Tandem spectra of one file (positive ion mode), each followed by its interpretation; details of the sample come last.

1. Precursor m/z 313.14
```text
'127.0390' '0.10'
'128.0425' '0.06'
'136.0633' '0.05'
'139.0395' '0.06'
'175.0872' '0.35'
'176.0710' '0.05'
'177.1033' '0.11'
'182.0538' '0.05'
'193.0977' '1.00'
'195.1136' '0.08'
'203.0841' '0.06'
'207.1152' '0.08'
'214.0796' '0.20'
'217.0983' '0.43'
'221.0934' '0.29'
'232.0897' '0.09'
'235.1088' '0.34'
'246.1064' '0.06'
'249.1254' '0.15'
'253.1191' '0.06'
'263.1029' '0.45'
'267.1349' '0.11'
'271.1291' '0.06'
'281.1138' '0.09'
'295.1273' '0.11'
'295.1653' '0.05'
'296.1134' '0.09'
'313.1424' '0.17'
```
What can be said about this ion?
Low-mass fragments fit 139.0395 C7H7O3+, 127.0390 C6H7O3+. Observed at 3.1 min.

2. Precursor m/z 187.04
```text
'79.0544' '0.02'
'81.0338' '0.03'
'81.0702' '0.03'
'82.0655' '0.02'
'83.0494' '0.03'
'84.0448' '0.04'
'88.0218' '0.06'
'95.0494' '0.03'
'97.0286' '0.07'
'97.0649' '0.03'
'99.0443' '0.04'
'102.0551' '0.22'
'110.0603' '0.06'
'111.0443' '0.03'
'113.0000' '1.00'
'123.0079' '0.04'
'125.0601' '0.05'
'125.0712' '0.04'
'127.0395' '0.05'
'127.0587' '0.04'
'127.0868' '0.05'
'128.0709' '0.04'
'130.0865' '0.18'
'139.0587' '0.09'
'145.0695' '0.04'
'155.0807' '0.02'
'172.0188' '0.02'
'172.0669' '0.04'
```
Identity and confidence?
Low-mass fragments fit 125.0601 C7H9O2+, 110.0603 C6H8NO+. Observed at 0.6 min.

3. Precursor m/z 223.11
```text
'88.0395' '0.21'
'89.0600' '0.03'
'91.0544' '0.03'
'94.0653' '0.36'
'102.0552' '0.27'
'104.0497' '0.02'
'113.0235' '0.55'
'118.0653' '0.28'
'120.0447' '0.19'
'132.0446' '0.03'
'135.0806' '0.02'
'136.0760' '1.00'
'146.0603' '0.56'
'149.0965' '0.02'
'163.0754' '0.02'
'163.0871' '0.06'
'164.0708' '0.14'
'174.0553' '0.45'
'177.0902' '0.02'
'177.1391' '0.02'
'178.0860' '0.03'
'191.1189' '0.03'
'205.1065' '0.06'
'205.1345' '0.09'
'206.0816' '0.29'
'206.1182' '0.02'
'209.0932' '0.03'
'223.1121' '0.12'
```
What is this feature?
Low-mass fragments fit 136.0760 C8H10NO+, 102.0552 C4H8NO2+, 88.0395 C3H6NO2+. Commonly read as 136.0760 (tyrosine immonium), though other structures fit. Observed at 3.1 min.

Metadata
Source given for the study: environmental samples
MS platform: Q Exactive
Preparation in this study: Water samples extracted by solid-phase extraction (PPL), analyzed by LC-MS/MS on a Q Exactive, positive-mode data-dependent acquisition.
Extract: solid-phase extraction (PPL)
Setting: coral reef, Moorea
Material: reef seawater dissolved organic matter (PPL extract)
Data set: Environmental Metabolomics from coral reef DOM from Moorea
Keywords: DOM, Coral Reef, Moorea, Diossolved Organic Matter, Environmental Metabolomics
